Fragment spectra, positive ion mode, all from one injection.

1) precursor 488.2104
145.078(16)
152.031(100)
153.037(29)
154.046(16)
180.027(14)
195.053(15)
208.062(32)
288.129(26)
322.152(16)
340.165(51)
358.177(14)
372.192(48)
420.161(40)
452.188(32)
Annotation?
Neutral losses: 2 H2O to 452.188. Formula: undetermined. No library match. Retention time: 0.4 min.

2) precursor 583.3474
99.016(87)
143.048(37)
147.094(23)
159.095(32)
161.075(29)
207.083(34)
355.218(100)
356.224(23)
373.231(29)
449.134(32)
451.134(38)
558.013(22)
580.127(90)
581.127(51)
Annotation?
Formula: undetermined. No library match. Retention time: 0.4 min.

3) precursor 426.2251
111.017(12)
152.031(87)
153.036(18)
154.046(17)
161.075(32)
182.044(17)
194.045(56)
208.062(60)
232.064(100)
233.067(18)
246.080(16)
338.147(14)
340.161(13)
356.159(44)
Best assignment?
Formula: undetermined. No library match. Retention time: 0.4 min.

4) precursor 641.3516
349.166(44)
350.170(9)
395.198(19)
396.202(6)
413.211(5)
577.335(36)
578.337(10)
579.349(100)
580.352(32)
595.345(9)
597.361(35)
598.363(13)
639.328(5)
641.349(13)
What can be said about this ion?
Neutral losses: CO2 to 597.361, CH2O2 + H2O to 577.335. Formula: undetermined. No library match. Retention time: 0.4 min.

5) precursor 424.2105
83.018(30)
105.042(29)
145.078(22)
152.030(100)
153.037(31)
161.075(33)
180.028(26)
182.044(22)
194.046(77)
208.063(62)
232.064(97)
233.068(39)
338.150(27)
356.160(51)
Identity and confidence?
Formula: undetermined. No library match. Retention time: 0.4 min.

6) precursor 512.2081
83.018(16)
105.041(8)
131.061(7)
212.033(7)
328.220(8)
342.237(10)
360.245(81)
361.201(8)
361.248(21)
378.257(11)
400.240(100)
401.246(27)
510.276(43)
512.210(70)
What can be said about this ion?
Low-mass fragments fit 131.061 C8H7N2+. Formula: undetermined. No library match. Retention time: 0.5 min.

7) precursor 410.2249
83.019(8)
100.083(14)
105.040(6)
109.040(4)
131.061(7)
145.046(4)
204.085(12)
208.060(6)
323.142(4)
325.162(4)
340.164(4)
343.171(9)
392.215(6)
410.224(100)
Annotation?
Neutral losses: H2O to 392.215. Low-mass fragments fit 109.040 C5H5N2O+. Formula: undetermined. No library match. Retention time: 0.5 min.

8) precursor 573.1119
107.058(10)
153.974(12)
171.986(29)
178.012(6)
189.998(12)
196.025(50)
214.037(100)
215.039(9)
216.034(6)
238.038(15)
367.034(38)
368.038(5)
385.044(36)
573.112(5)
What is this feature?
Candidate ion formulas, none certain: C25H25N4O8S2+ (100% of fragment height). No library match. Retention time: 0.8 min.

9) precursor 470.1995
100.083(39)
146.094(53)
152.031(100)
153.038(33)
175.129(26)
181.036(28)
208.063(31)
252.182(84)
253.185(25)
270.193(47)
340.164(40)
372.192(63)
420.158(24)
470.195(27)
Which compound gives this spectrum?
Neutral losses: C12H20O10 to 146.094. Formula: undetermined. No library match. Retention time: 0.8 min.

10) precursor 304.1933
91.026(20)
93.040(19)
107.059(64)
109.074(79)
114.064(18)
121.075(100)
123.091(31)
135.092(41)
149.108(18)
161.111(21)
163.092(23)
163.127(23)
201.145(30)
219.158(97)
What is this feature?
Formula: undetermined. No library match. Retention time: 0.8 min.

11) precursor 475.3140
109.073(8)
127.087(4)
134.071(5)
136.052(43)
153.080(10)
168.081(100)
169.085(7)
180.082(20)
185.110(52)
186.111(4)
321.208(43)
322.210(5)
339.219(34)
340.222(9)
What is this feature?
Low-mass fragments fit 168.081 C12H10N+, 134.071 C7H8N3+. Formula: undetermined. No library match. Retention time: 0.9 min.

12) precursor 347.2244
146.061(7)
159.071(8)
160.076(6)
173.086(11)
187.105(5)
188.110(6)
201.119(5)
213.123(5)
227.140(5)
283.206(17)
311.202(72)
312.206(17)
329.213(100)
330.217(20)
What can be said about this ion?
Neutral losses: H2O to 329.213, 2 H2O to 311.202. Ion formula probably C21H31O4+. Retention time: 1.0 min.

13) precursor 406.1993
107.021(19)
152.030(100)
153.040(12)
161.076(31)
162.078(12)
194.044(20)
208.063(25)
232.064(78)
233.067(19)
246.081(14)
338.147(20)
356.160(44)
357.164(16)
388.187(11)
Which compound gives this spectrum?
Neutral losses: H2O to 388.187. Formula: undetermined. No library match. Retention time: 1.0 min.

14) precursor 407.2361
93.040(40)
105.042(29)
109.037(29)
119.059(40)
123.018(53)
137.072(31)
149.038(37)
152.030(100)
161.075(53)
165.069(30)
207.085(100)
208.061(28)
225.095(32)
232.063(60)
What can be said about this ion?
Formula: undetermined. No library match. Retention time: 1.2 min.

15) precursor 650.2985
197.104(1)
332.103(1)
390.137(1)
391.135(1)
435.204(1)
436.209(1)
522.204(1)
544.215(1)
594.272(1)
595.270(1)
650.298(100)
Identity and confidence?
Ion formula probably C32H45N5NaO6S+. This scan alone may not settle the call. Retention time: 2.1 min.
Ranked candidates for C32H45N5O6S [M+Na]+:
Ulongamide A, CCCC1NC(=O)c2csc(n2)C(C)NC(=O)C(C(C)C)N(C)C(=O)C(Cc2ccccc2)N(C)C(=O)C(C)OC(=O)C1C (25%)
guineamide B, CC1NC(=O)C(Cc2ccccc2)N(C)C(=O)C(C(C)C)N(C)C(=O)C(C(C)C)OC(=O)C(C)C(C)NC(=O)c2csc1n2 (5%)
not listed (70%)

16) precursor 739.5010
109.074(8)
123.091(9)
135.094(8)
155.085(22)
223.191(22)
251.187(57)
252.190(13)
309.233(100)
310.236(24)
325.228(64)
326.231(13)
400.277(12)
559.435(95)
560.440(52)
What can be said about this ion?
Neutral losses: C6H12O6 to 559.435. Low-mass fragments fit 155.085 C12H11+, 123.091 C7H11N2+. Formula: undetermined. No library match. Retention time: 4.1 min.

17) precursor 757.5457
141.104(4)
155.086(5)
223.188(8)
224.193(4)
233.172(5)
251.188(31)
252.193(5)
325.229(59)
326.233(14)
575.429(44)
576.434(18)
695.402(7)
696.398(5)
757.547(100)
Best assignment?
Low-mass fragments fit 155.086 C12H11+. Formula: undetermined. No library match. Retention time: 4.2 min.

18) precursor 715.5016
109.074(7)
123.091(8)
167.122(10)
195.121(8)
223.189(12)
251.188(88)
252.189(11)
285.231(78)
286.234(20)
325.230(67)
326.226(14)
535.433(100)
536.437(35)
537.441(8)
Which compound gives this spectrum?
Low-mass fragments fit 123.091 C7H11N2+. Formula: undetermined. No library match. Retention time: 5.5 min.

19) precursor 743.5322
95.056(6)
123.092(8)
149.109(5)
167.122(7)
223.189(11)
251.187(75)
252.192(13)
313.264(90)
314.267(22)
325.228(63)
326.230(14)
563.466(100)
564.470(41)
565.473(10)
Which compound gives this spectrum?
Neutral losses: C6H12O6 to 563.466. Low-mass fragments fit 123.092 C7H11N2+. Formula: undetermined. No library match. Retention time: 6.1 min.

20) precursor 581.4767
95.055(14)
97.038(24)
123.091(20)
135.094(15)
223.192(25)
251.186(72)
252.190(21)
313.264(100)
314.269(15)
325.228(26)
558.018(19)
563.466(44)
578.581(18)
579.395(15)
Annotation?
Neutral losses: H2O to 563.466. Low-mass fragments fit 123.091 C7H11N2+. Formula: undetermined. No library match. Retention time: 6.1 min.

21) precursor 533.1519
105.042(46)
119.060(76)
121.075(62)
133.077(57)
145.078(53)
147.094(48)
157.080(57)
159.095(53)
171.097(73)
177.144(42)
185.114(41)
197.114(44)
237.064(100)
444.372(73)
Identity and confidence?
Low-mass fragments fit 133.077 C8H9N2+, 119.060 C7H7N2+. Formula: undetermined. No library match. Retention time: 6.9 min.

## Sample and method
Species: Lyngbya sp.
Acquired on: impact HD
Extract: dichloromethane-methanol (2:1)
Shrimp association: shrimp
Latitude and longitude as deposited: 10.41 S, 150.63 E
Material: cyanobacterial biomass
Setting: Papua New Guinea
Dataset: Moorena bouillonii extracts
Tags: Cyanobacterium, Moorena bouillonii
MassIVE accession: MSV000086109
